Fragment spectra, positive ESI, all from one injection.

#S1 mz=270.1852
(76.0214, 0.05);
(107.0841, 0.05);
(109.0646, 0.05) C7H9O+ loss of C11H15N;
(146.0966, 0.08) C10H12N+ loss of C8H12O;
(161.1236, 0.16);
(176.1436, 1.00) C12H18N+ loss of C6H6O;
(177.1490, 0.13);
(182.0332, 0.05);
(225.1583, 0.05);
(225.1849, 0.05);
(241.0851, 0.05);
(243.1996, 0.05);
(252.1937, 0.06);
(270.1860, 0.68) C18H24NO+ (precursor)
Assignment: Ion C18H24NO+, likely [M+H]+ of C18H23NO; structure open. (p = 0.80). Observed at 2.8 min.

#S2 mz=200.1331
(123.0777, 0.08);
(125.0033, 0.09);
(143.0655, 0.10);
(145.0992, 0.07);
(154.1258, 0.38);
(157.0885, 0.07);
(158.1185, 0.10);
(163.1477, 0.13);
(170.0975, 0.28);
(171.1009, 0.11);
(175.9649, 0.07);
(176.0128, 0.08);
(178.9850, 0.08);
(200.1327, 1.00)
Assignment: Small ions: 170.0975 C12H12N+. Observed at 2.3 min.

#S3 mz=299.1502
(103.0419, 0.07);
(107.0882, 0.10);
(129.0535, 0.46);
(135.0814, 1.00) C9H11O+ loss of C6H12O5;
(136.0833, 0.11);
(147.0650, 0.11) C6H11O4+ loss of C9H12O2;
(165.0775, 0.33);
(167.0491, 0.08) C12H7O+ loss of C3H16O5;
(174.0331, 0.07);
(221.2105, 0.07);
(231.0560, 0.07);
(236.0723, 0.07);
(241.0836, 0.07);
(299.1533, 0.15)
Assignment: Best ion formula, uncertain: C15H23O6+. This ion alone may not settle the call. (p = 0.65). Observed at 3.4 min.

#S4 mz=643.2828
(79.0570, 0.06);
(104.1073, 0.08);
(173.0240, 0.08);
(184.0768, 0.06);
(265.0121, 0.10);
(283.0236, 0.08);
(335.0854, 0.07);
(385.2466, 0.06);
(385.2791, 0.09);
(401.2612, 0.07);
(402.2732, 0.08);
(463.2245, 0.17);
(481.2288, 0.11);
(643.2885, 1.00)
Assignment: Precursor loses C6H10O5 to 481.2288. Small ions: 104.1073 C5H14NO+. Observed at 3.8 min.

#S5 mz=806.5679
(93.0731, 0.02);
(104.1045, 0.03);
(184.0753, 1.00) C12H10NO+;
(185.0774, 0.03);
(496.9917, 0.02);
(516.7864, 0.02);
(689.9417, 0.02);
(727.9052, 0.03);
(745.3501, 0.03);
(773.6196, 0.04);
(783.6032, 0.03);
(787.3329, 0.03);
(800.9189, 0.02);
(806.5714, 0.51) C46H81NO8P+ (precursor)
Assignment: Ion C46H81NO8P+, likely [M+H]+ of C46H80NO8P; structure open. Class: Glycerophospholipids. (p = 0.80). Observed at 4.6 min.

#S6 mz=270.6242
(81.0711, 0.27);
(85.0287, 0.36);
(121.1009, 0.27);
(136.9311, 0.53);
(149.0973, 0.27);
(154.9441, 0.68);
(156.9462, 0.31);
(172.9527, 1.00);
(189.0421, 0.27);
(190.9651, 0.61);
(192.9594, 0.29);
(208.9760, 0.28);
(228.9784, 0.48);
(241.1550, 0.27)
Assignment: No confident match or formula. Observed at 3.8 min.

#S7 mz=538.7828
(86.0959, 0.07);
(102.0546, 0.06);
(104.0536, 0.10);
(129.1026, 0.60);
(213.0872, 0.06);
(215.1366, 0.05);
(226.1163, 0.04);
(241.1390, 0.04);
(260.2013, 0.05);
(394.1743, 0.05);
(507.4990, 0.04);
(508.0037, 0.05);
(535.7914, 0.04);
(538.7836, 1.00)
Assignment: Small ions: 129.1026 C6H13N2O+, 102.0546 C4H8NO2+, 86.0959 C5H12N+. Observed at 1.9 min.

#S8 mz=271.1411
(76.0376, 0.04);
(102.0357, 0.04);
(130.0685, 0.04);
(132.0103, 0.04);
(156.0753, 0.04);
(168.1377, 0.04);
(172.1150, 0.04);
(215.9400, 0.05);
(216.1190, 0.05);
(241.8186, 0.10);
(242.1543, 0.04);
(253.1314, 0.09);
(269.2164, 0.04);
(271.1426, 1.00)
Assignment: Precursor loses H2O to 253.1314. Observed at 1.6 min.

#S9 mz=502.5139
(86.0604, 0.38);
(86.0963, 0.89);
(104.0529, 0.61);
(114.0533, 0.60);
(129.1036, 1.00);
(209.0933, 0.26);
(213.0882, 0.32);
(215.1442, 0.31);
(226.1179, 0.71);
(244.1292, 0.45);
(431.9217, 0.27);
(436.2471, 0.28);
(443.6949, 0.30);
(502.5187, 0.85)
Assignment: Small ions: 86.0963 C5H12N+, 86.0604 C4H8NO+. Observed at 1.9 min.

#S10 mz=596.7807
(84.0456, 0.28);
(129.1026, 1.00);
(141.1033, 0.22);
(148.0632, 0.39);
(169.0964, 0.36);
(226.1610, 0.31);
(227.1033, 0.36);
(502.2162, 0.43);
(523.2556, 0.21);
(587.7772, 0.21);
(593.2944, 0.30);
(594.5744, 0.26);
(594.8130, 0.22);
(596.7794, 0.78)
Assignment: Small ions: 141.1033 C7H13N2O+, 129.1026 C6H13N2O+. Observed at 1.7 min.

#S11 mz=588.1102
(136.0625, 1.00) C5H6N5+;
(137.0449, 0.19) C4H9O5+;
(152.0582, 0.21);
(258.9940, 0.05);
(268.1013, 0.14);
(269.0944, 0.06);
(284.1026, 0.05);
(348.0438, 0.08);
(348.0694, 0.13);
(428.0348, 0.24);
(524.0216, 0.06);
(524.0542, 0.11);
(542.0632, 0.16);
(588.1104, 0.82) C17H28N5O14P2+ (precursor)
Assignment: Tentatively CCOC1OC(COP(=O)(O)OP(=O)(O)OCC2OC(n3cnc4c(N)ncnc43)C(O)C2O)C(O)C1O or a related isomer (C17H27N5O14P2, [M+H]+). (p = 0.51). Observed at 0.5 min.
Structure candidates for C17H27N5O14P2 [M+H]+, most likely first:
- Nc1ncnc2c1ncn2C1OC(COP(=O)(O)OP(=O)(O)OC2CC(CO)C(O)C(O)C2O)C(O)C1O: 0.09
- CCOC1OC(COP(=O)(O)OP(=O)(O)OCC2OC(n3cnc4c(N)ncnc43)C(O)C2O)C(O)C1O: 0.09
- Nc1ncnc2c1ncn2C1OC(COP(=O)(O)CP(=O)(O)OC2OC(CO)C(O)C(O)C2O)C(O)C1O: 0.05
- not listed: 0.77

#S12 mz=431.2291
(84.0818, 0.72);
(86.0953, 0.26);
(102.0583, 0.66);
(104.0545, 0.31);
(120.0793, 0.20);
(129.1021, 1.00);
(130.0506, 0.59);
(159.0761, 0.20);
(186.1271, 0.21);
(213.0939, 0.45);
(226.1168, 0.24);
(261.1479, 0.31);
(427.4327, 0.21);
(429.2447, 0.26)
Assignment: Small ions: 159.0761 C6H11N2O3+, 130.0506 C5H8NO3+. Observed at 1.9 min.

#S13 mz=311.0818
(92.0507, 0.05);
(108.0455, 0.06) C6H6NO+;
(154.0625, 0.03) C8H10O3+•;
(155.0738, 0.02);
(156.0134, 0.15);
(156.0530, 0.02);
(156.0779, 0.26) C6H10N3O2+ loss of C6H5NO2S;
(157.0144, 0.02);
(157.0761, 0.03) C10H9N2+ loss of C2H6N2O4S;
(158.0090, 0.02);
(218.0255, 0.04) C9H6N4OS+•;
(245.1043, 0.08) C12H13N4O2+ loss of H2O2S;
(309.1270, 0.04);
(311.0823, 1.00) C12H15N4O4S+ (precursor)
Assignment: [M+H]+ of C12H14N4O4S; best candidate, uncertain: Sulfadimethoxine, COc1cc(NS(=O)(=O)c2ccc(N)cc2)nc(OC)n1. A better scan would help confirm this. (p = 0.54). Observed at 2.4 min.
Structure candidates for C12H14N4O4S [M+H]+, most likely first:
- Sulfadimethoxine, COc1cc(NS(=O)(=O)c2ccc(N)cc2)nc(OC)n1: 0.54
- Sulfadoxine, COc1ncnc(NS(=O)(=O)c2ccc(N)cc2)c1OC: 0.14
- sulphamoprine, COc1cc(OC)nc(NS(=O)(=O)c2ccc(N)cc2)n1: 0.13
- not listed: 0.19

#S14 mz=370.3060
(114.0673, 0.05) C4H8N3O+;
(132.0778, 0.65) C4H10N3O2+;
(133.0790, 0.09);
(140.0674, 0.04);
(168.0530, 0.04);
(198.9086, 0.04);
(229.2270, 0.06) C13H29N2O+ loss of C7H11NO2;
(241.1003, 0.04);
(260.8809, 0.05);
(326.1400, 0.04);
(326.8978, 0.04);
(332.1649, 0.06);
(334.1183, 0.05);
(370.3066, 1.00) C20H40N3O3+ (precursor)
Assignment: Ion C20H40N3O3+, likely [M+H]+ of C20H39N3O3; structure open. Class: Carboxylic acids and derivatives. A better scan would help confirm this. (p = 0.88). Observed at 4.3 min.

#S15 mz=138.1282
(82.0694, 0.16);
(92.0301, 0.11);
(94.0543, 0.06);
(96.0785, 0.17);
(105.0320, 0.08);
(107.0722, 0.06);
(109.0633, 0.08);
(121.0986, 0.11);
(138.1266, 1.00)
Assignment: The ion is C9H16N+. A better scan would help confirm this. Observed at 3.1 min.

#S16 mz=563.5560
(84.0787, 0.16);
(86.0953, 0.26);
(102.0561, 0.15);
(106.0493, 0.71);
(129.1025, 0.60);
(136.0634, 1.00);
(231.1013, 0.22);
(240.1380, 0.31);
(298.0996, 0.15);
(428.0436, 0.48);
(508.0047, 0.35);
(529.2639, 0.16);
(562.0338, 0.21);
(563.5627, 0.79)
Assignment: Small ions: 129.1025 C6H13N2O+, 106.0493 C3H8NO3+. Observed at 1.7 min.

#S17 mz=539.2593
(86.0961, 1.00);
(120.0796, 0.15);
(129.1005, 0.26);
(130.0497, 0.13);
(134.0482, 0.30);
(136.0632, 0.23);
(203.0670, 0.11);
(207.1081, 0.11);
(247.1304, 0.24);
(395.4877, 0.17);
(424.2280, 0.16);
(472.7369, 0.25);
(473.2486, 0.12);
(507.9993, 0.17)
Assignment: Small ions: 130.0497 C5H8NO3+, 86.0961 C5H12N+. Observed at 2.0 min.

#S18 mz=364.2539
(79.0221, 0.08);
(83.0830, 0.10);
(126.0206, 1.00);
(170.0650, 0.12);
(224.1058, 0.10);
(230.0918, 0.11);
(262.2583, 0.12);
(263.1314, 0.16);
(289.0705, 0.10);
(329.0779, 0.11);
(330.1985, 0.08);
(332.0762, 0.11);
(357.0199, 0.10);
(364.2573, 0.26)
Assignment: The ion is C18H38NO4S+. A better scan would help confirm this. Observed at 4.6 min.

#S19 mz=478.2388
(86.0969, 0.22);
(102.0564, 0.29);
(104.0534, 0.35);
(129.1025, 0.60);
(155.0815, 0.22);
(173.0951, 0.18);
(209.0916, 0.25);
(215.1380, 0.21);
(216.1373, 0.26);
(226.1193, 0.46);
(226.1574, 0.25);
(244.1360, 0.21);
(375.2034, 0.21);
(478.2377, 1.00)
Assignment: Small ions: 129.1025 C6H13N2O+, 86.0969 C5H12N+. Observed at 1.9 min.

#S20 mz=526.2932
(133.1018, 0.02) C10H13+;
(142.0283, 0.02);
(173.0226, 0.03);
(198.0560, 0.02) C12H8NO2+;
(216.0643, 0.02) C5H15NO6P+;
(311.2352, 0.02) C15H36O4P+;
(354.2816, 0.03);
(385.2749, 0.33) C25H37O3+ loss of C2H8NO4P;
(386.2780, 0.10);
(483.2477, 0.02);
(508.2844, 0.17) C27H43NO6P+ loss of H2O;
(509.2830, 0.05);
(524.2823, 0.03);
(526.2941, 1.00) C27H45NO7P+ (precursor)
Assignment: A weak lead: LPE 22:6, C27H44NO7P, [M+H]+. (p = 0.79). Observed at 3.8 min.

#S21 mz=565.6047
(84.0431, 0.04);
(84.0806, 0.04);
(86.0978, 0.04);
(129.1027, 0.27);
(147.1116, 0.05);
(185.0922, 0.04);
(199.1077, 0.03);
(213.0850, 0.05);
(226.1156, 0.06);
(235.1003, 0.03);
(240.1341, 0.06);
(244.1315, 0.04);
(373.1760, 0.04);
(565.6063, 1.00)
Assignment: Small ions: 129.1027 C6H13N2O+, 84.0806 C5H10N+. Observed at 1.9 min.

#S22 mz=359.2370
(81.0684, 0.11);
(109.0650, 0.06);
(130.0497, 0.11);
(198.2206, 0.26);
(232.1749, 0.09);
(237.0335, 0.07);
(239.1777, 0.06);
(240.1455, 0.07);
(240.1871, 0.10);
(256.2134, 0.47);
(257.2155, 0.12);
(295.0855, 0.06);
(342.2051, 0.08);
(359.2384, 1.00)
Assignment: Small ions: 130.0497 C5H8NO3+, 109.0650 C7H9O+. Observed at 4.4 min.

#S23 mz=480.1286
(145.0609, 0.08) C5H9N2O3+;
(175.0623, 0.09) C10H9NO2+•;
(184.0068, 0.45) C7H6NO3S+;
(187.0504, 0.07) C10H7N2O2+;
(202.0153, 0.10);
(203.0495, 0.13);
(231.0443, 0.10);
(259.0403, 0.10);
(261.0557, 0.12);
(287.0367, 0.09);
(305.0461, 0.35);
(351.0884, 0.08) C15H17N3O5S+•;
(405.0942, 0.14);
(480.1289, 1.00) C17H26N3O11S+ (precursor)
Assignment: Ion C17H26N3O11S+, likely [M+H]+ of C17H25N3O11S; structure open. Class: Carboxylic acids and derivatives. A better scan would help confirm this. (p = 0.86). Observed at 1.6 min.

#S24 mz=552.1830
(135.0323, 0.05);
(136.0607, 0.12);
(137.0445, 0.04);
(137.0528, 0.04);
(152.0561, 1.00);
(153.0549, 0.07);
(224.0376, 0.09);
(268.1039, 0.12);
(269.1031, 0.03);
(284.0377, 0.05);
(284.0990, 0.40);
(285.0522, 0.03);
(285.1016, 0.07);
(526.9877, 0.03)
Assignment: Small ions: 153.0549 C8H9O3+. Formula candidates: C24H30N3O12+ (score 0.48, explains 84%). Observed at 0.6 min.

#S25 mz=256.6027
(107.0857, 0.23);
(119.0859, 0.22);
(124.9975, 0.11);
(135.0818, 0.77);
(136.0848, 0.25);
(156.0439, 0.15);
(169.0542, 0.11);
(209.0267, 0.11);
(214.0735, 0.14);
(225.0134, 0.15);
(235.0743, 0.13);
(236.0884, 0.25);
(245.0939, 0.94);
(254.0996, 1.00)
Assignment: No confident match or formula. Observed at 3.4 min.

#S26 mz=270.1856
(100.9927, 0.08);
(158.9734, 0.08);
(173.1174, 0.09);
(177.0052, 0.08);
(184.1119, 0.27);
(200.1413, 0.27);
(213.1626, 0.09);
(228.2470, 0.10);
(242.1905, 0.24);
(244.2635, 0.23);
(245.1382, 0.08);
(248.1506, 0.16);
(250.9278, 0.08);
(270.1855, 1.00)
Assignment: Best ion formula, uncertain: C18H24NO+. Observed at 4.8 min.

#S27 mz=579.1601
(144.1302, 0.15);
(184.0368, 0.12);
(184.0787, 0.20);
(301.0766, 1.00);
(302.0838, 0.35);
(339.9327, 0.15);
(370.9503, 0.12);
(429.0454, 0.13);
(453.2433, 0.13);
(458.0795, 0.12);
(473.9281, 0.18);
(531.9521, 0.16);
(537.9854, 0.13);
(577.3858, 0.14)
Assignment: Best ion formula, uncertain: C36H30NaO2P2+. A better scan would help confirm this. Observed at 2.9 min.

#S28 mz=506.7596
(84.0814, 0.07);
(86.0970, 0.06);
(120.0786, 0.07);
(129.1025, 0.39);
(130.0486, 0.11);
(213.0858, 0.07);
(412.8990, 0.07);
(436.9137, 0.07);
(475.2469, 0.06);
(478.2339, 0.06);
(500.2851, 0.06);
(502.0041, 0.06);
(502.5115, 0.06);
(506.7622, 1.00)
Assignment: Small ions: 129.1025 C6H13N2O+, 86.0970 C5H12N+, 84.0814 C5H10N+. Observed at 2.0 min.

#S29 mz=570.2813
(93.0695, 0.04);
(95.0858, 0.04) C7H11+;
(117.0703, 0.03);
(131.0848, 0.03);
(133.0982, 0.04);
(135.1127, 0.04);
(161.1311, 0.04);
(165.1998, 0.03);
(385.2741, 1.00) C25H37O3+ loss of C3H8NO6P;
(386.2778, 0.35);
(398.2739, 0.05);
(526.5027, 0.04);
(568.2509, 0.04);
(570.2894, 0.12) C28H45NO9P+ (precursor)
Assignment: Best ion formula, uncertain: C28H45NO9P+. Class: Glycerophospholipids. A better scan would help confirm this. (p = 0.78). Observed at 3.7 min.

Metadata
Sample origin: Mus musculus
Acquired on: maXis
Study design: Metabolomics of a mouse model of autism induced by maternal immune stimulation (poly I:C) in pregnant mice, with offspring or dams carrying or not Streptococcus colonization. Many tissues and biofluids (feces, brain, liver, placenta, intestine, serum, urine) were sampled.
Preparation in this study: Tissue and biofluid extracts analysed by LC-MS/MS on a Bruker maXis qTOF; dilution series and pooled mixes included as quality controls.
Run details: material: brain; treatment: saline, no Streptococcus
Dataset: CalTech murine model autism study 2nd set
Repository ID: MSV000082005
